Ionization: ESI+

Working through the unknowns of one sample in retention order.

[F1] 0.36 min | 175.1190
70.0655	100.0 [C4H8N+]
130.0322	85.6
175.1191	69.8 [C6H15N4O2+ precursor]
116.0707	64.7 [C5H10NO2+ loss of CH5N3]
84.0446	64.3 [C4H6NO+ loss of C2H9N3O]
60.0561	58.8
72.0811	35.6 [C4H10N+]
112.0216	32.6
86.0060	31.8
148.0427	23.1
130.0976	22.7 [C5H12N3O+ loss of CH3NO]
158.0926	21.1 [C6H12N3O2+ loss of NH3]
129.1023	20.4
105.0006	18.0
118.0863	16.6 [C5H12NO2+ loss of CH3N3]
132.0115	14.3
86.9900	13.8
159.0767	11.5
58.9955	9.6
113.0709	8.7 [C5H9N2O+ loss of CH6N2O]
158.0273	8.7
102.0373	7.8
112.0869	7.3 [C5H10N3+ loss of CH5NO2]
112.0758	6.5
86.0966	6.5 [C5H12N+ loss of CH3N3O2]
137.0457	6.4
88.0394	5.5 [C3H6NO2+ loss of C3H9N3]
72.0447	5.3 [C3H6NO+]
Annotation: [M+H]+ of C6H14N4O2; best candidate, uncertain: Arginine, NC(N)=NCCCC(N)C(=O)O. Likely class: Carboxylic acids and derivatives. (p = 0.52).
Ranked candidates for C6H14N4O2 [M+H]+: Arginine, NC(N)=NCCCC(N)C(=O)O (0.52); something else (0.48)

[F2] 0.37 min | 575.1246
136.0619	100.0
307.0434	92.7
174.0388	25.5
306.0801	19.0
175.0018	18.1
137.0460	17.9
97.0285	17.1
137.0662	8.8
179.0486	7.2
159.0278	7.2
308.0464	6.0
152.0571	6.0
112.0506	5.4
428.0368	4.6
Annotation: Low-mass fragments fit 137.0460 C5H5N4O+, 136.0619 C5H6N5+, 112.0506 C4H6N3O+, 97.0285 C5H5O2+. Possible markers: 136.0619 (protonated adenine).

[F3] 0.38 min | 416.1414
137.0459	100.0 [C5H5N4O+]
153.0407	15.7 [C5H5N4O2+]
132.0769	15.6 [C4H10N3O2+]
160.0760	10.5 [C10H10NO+]
70.0655	8.4 [C4H8N+]
187.1078	7.7 [C8H15N2O3+]
159.0280	6.3
Annotation: Tentative composition C15H22N5O9+. Another ion of the same compound would help confirm this. (p = 0.62)

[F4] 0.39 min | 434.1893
434.1894	100.0 [C17H32N5O4S2+ precursor]
169.0973	36.7 [C8H13N2O2+]
201.0693	23.6
72.0811	19.4 [C4H10N+]
127.0867	14.0 [C6H11N2O+]
323.1569	11.5 [C12H27N4O2S2+]
70.0655	9.7 [C4H8N+]
416.1786	7.4 [C17H30N5O3S2+ loss of H2O]
306.1313	5.6 [C12H24N3O2S2+]
257.1975	5.3 [C12H25N4O2+]
86.0966	4.9 [C5H12N+]
392.1789	4.9 [C15H30N5O3S2+ loss of C2H2O]
84.0810	4.8 [C5H10N+]
272.1421	4.8 [C12H22N3O2S+]
240.1706	4.2 [C12H22N3O2+]
183.1125	4.1 [C9H15N2O2+]
137.0461	4.1
112.0394	4.1 [C5H6NO2+]
235.0582	4.0
151.0871	3.7 [C8H11N2O+]
129.1387	3.3 [C7H17N2+]
112.1121	2.9 [C7H14N+]
173.1286	2.9 [C8H17N2O2+]
374.1684	2.9 [C15H28N5O2S2+ loss of C2H4O2]
84.0446	2.8 [C4H6NO+]
159.0586	2.7 [C6H11N2OS+]
132.0765	2.7 [C4H10N3O2+]
216.0981	2.6 [C8H14N3O4+]
Annotation: Ion C17H32N5O4S2+, likely [M+H]+ of C17H31N5O4S2; structure open. Likely class: Carboxylic acids and derivatives. (p = 0.86)

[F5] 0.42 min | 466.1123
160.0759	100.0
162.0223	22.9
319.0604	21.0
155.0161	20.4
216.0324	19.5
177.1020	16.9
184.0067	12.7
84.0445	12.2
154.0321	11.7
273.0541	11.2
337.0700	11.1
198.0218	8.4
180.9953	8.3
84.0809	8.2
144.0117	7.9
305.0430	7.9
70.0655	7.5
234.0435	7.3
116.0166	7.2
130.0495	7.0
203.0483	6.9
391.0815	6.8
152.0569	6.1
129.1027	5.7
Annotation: Candidate ion formulas, none certain: C16H24N3O11S+, score 0.23. Neutral losses: C5H7NO3 to 337.0700. Low-mass fragments fit 130.0495 C5H8NO3+, 129.1027 C6H13N2O+, 84.0809 C5H10N+, 84.0445 C4H6NO+, 70.0655 C4H8N+.

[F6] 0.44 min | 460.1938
152.0568	100.0 [C5H6N5O+]
160.0758	16.7 [C10H10NO+]
176.0706	12.6 [C10H10NO2+]
137.0459	11.6 [C5H5N4O+]
136.0618	10.6 [C5H6N5+]
112.0506	9.7 [C4H6N3O+]
70.0654	5.7 [C4H8N+]
151.0614	5.6 [C6H7N4O+]
193.0968	4.9 [C10H13N2O2+]
Annotation: Tentatively 5-methyltetrahydrofolic acid, CN1c2c(nc(N)[nH]c2=O)NCC1CNc1ccc(C(=O)NC(CCC(=O)O)C(=O)O)cc1 or a related isomer (C20H25N7O6, [M+H]+). A better scan would help confirm this. (p = 0.59).
Ranked candidates for C20H25N7O6 [M+H]+: 5-methyltetrahydrofolic acid, CN1c2c(nc(N)[nH]c2=O)NCC1CNc1ccc(C(=O)NC(CCC(=O)O)C(=O)O)cc1 (0.47); Nc1nc2c(c(=O)[nH]1)NC(CCNc1ccc(C(=O)NC(CCC(=O)O)C(=O)O)cc1)CN2 (0.04); NC1NC(=O)C2=C(NCC3CN(c4ccc(C(=O)NC(CCC(=O)O)C(=O)O)cc4)CN23)N1 (0.04); something else (0.45)

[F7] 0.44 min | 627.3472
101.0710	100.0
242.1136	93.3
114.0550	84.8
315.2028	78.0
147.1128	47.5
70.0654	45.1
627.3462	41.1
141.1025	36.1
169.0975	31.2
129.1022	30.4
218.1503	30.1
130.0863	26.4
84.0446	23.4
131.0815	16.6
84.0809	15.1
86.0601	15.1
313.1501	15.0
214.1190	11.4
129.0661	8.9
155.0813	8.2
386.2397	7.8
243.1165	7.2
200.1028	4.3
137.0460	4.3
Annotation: Low-mass fragments fit 169.0975 C8H13N2O2+, 147.1128 C6H15N2O2+, 141.1025 C7H13N2O+, 131.0815 C5H11N2O2+, 130.0863 C6H12NO2+, 129.1022 C6H13N2O+, 129.0661 C5H9N2O2+, 114.0550 C5H8NO2+, 101.0710 C4H9N2O+, 86.0601 C4H8NO+, 84.0809 C5H10N+, 84.0446 C4H6NO+, 70.0654 C4H8N+. Possible markers: 84.0809 (lysine or pipecolate immonium), 84.0446 (glutamate or glutamine fragment), 70.0654 (proline immonium).

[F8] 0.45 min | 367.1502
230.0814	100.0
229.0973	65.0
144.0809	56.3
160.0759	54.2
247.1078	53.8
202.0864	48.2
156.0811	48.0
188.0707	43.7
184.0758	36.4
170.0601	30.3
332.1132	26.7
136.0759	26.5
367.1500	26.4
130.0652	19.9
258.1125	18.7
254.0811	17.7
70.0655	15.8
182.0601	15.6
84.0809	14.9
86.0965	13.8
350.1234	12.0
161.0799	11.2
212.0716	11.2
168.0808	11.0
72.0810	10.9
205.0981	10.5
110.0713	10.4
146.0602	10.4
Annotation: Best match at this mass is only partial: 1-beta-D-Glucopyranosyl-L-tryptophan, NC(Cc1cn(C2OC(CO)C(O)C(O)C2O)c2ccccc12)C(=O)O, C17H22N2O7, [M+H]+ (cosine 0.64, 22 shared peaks). Candidate ion formulas, none certain: C17H23N2O7+, score 0.93. The first would be C17H22N2O7 as [M+H]+. If C17H23N2O7+: main product ions: 350.1234 C17H20NO7+, 332.1132 C17H18NO6+, 258.1125 C15H16NO3+, 254.0811 C15H12NO3+, 247.1078 C13H15N2O3+, 230.0814 C13H12NO3+, 229.0973 C13H13N2O2+, 205.0981 C11H13N2O2+, 202.0864 C12H12NO2+, 188.0707 C11H10NO2+, 184.0758 C12H10NO+, 182.0601 C12H8NO+, 170.0601 C11H8NO+, 168.0808 C12H10N+, 160.0759 C10H10NO+, 156.0811 C11H10N+, 146.0602 C9H8NO+, 144.0809 C10H10N+, 136.0759 C8H10NO+, 130.0652 C9H8N+, 86.0965 C5H12N+, 84.0809 C5H10N+, 72.0810 C4H10N+, 70.0655 C4H8N+. Neutral losses: NH3 to 350.1234, H2O + NH3 to 332.1132, C6H10O5 to 205.0981.

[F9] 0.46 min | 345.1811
86.0966	100.0 [C5H12N+]
72.0811	72.9 [C4H10N+]
70.0655	60.2 [C4H8N+]
84.0809	52.9 [C5H10N+]
84.0446	52.3 [C4H6NO+]
129.1022	37.4 [C6H13N2O+]
185.1651	33.0
110.0714	31.4
120.0807	28.8 [C8H10N+]
133.0612	19.6 [C4H9N2O3+]
74.0604	17.6 [C3H8NO+]
136.0621	17.6
152.0568	16.5
102.0551	14.8 [C4H8NO2+]
213.1600	13.8 [C11H21N2O2+]
147.1133	12.3 [C6H15N2O2+]
187.1440	11.8 [C9H19N2O2+]
171.1489	11.7 [C9H19N2O+]
130.0864	11.0 [C6H12NO2+]
175.1190	10.7
122.0715	6.8
116.0709	6.1 [C5H10NO2+]
56.0501	5.6 [C3H6N+]
197.1288	5.3 [C10H17N2O2+]
129.0659	5.2 [C5H9N2O2+]
140.0710	4.8 [C7H10NO2+]
130.0497	4.8 [C5H8NO3+]
336.1761	4.4
Annotation: Ion C19H25N2O4+, likely [M+H]+ of C19H24N2O4; structure open. (p = 0.71)

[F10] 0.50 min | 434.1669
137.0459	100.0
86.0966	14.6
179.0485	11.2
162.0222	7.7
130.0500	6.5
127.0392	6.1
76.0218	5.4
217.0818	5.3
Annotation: Candidate ion formulas, none certain: C19H24N5O7+, score 0.26. Low-mass fragments fit 137.0459 C5H5N4O+, 130.0500 C5H8NO3+, 127.0392 C6H7O3+, 86.0966 C5H12N+.

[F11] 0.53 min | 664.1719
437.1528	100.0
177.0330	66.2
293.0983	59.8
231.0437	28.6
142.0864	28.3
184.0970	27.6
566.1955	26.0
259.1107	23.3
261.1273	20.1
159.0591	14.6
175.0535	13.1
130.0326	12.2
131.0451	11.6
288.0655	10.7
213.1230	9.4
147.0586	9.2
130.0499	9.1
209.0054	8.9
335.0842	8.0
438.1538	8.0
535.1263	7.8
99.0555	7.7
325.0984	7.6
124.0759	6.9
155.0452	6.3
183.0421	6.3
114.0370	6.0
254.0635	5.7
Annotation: Neutral losses: H3PO4 to 566.1955. Low-mass fragments fit 155.0452 C6H7N2O3+, 142.0864 C7H12NO2+, 130.0499 C5H8NO3+, 124.0759 C7H10NO+, 99.0555 C4H7N2O+.

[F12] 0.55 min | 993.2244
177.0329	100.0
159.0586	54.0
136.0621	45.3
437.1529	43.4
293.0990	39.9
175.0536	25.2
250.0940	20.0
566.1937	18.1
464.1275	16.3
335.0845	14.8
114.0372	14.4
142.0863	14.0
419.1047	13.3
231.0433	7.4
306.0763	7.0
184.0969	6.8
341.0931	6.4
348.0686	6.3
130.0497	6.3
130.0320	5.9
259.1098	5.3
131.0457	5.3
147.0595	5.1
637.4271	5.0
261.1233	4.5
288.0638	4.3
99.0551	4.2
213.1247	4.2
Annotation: Low-mass fragments fit 142.0863 C7H12NO2+, 136.0621 C5H6N5+, 130.0497 C5H8NO3+. Possible markers: 136.0621 (protonated adenine).

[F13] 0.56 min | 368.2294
110.0713	100.0 [C5H8N3+]
209.1399	69.4 [C10H17N4O+]
237.1347	48.9 [C11H17N4O2+]
164.1184	23.4 [C9H14N3+]
368.2301	15.7 [C17H30N5O4+ precursor]
72.0812	10.3 [C4H10N+]
138.0662	8.5 [C6H8N3O+]
70.0656	6.7 [C4H8N+]
192.1140	5.4 [C10H14N3O+]
Annotation: Ion C17H30N5O4+, likely [M+H]+ of C17H29N5O4; structure open. (p = 0.99).
Ranked candidates for C17H29N5O4 [M+H]+: CCC(C)C(NC(=O)C(NC(=O)C(N)Cc1cnc[nH]1)C(C)C)C(=O)O (0.17); CC(C)CC(NC(=O)C(NC(=O)C(N)Cc1cnc[nH]1)C(C)C)C(=O)O (0.06); something else (0.77)

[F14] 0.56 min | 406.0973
274.0546	100.0 [C9H9N5NaO4+]
158.0438	26.6 [C5H5N5Na+]
97.0283	20.0 [C5H5O2+]
406.0969	14.7 [C14H17N5NaO8+ precursor]
86.0963	14.5 [C5H12N+]
70.0655	10.7 [C4H8N+]
256.0435	8.6
139.0003	7.9 [C4H4NaO4+]
275.0579	6.0
72.0812	5.1 [C4H10N+]
230.0655	4.4 [C8H9N5NaO2+]
110.0715	4.4 [C5H8N3+]
Annotation: Likely S-N6-succinyladenosine, O=C(O)CC(Nc1ncnc2c1ncn2C1OC(CO)C(O)C1O)C(=O)O (C14H17N5O8, [M+Na]+). Likely class: Purine nucleosides. (p = 0.86).
Ranked candidates for C14H17N5O8 [M+Na]+: S-N6-succinyladenosine, O=C(O)CC(Nc1ncnc2c1ncn2C1OC(CO)C(O)C1O)C(=O)O (0.86); something else (0.14)

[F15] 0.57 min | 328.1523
184.0734	100.0 [C5H15NO4P+]
104.1070	92.1 [C5H14NO+]
86.0965	30.9 [C5H12N+]
70.0655	25.0 [C4H8N+]
328.1517	18.9 [C12H27NO7P+ precursor]
84.0808	13.5 [C5H10N+]
136.0760	10.5 [C8H10NO+]
150.0553	9.9 [C8H8NO2+]
310.1420	9.8 [C12H25NO6P+ loss of H2O]
145.0858	9.7 [C7H13O3+]
129.1021	6.5
124.9999	6.4 [C2H6O4P+]
72.0810	5.9 [C4H10N+]
110.0715	5.6
87.0555	5.3
60.0812	4.9 [C3H10N+]
84.0445	4.1 [C4H6NO+]
Annotation: A weak lead: LPC 4:0, C12H26NO7P, [M+H]+. (p = 0.59)

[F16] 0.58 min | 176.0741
87.0264	100.0 [C4H7S+ loss of C3H7NO2]
160.0758	92.6
72.0811	48.5 [C4H10N+]
159.0476	45.8 [C7H11O2S+ loss of NH3]
176.0739	17.4 [C7H14NO2S+ precursor]
128.9509	16.9
125.0026	14.5
146.9614	14.1
149.0122	11.5
86.9900	9.9 [C3H3OS+ loss of C4H11NO]
130.0688	9.7 [C6H12NS+ loss of CH2O2]
58.9955	9.7 [C2H3S+]
105.0007	8.4 [C3H5O2S+ loss of C4H9N]
55.0547	8.2 [C4H7+]
135.9454	7.6
153.9558	6.2
106.9918	5.5
113.0421	5.1 [C6H9S+ loss of CH5NO2]
55.9349	4.7
70.0654	4.6 [C4H8N+]
74.0062	4.3 [C2H4NS+]
Annotation: Ion C7H14NO2S+, likely [M+H]+ of C7H13NO2S; structure open. Likely class: Carboxylic acids and derivatives. (p = 0.90).
Ranked candidates for C7H13NO2S [M+H]+: 5,6-dimethylthiomorpholine-3-carboxylic acid, CC1NC(C(=O)O)CSC1C (0.30); 2-propan-2-yl-1,3-thiazolidine-4-carboxylic acid, CC(C)C1NC(C(=O)O)CS1 (0.11); 2-propyl-1,3-thiazolidine-4-carboxylic acid, CCCC1NC(C(=O)O)CS1 (0.09); something else (0.50)

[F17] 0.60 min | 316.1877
70.0654	100.0 [C4H8N+]
203.1028	93.9 [C8H15N2O4+]
86.0965	83.2 [C5H12N+]
114.0663	57.5 [C4H8N3O+]
211.1441	20.3 [C11H19N2O2+]
186.9918	17.0
183.1492	16.7 [C10H19N2O+]
84.0808	15.8 [C5H10N+]
129.1025	15.2 [C6H13N2O+]
200.1395	12.1 [C9H18N3O2+]
316.1856	12.0 [C14H26N3O5+ precursor]
60.0449	11.1 [C2H6NO+]
186.0883	10.3 [C7H12N3O3+]
75.0557	6.7 [C2H7N2O+]
116.0707	6.6
84.9599	6.3
158.0930	6.2 [C6H12N3O2+]
72.0811	6.1 [C4H10N+]
171.1129	5.7 [C8H15N2O2+]
183.1137	5.6 [C9H15N2O2+]
169.0605	5.6 [C7H9N2O3+]
84.0445	5.4 [C4H6NO+]
141.0657	5.4 [C6H9N2O2+]
130.0864	5.2 [C6H12NO2+]
173.1280	4.9 [C8H17N2O2+]
149.0600	4.6 [C9H9O2+]
215.1400	4.1 [C10H19N2O3+]
Annotation: Tentatively Ile-Pro-Ser, CCC(C)C(N)C(=O)N1CCCC1C(=O)NC(CO)C(=O)O or a related isomer (C14H25N3O5, [M+H]+). Likely class: Polypeptides. (p = 0.51)

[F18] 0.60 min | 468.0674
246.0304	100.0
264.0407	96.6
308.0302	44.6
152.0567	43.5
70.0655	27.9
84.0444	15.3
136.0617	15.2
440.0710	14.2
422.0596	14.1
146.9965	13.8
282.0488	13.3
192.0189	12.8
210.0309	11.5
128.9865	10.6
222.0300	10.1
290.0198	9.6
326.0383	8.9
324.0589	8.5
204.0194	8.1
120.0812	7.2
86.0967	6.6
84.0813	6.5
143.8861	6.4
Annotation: Candidate ion formulas, none certain: C13H18N5O12S+, score 0.35. Low-mass fragments fit 136.0617 C5H6N5+, 120.0812 C8H10N+, 86.0967 C5H12N+, 84.0813 C5H10N+, 84.0444 C4H6NO+, 70.0655 C4H8N+. Possible markers: 136.0617 (protonated adenine), 84.0444 (glutamate or glutamine fragment), 70.0655 (proline immonium).

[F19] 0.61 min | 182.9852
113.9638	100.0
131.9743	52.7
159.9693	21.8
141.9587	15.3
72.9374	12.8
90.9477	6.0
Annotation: Reads as inorganic or metal-containing ion. (p = 0.80)
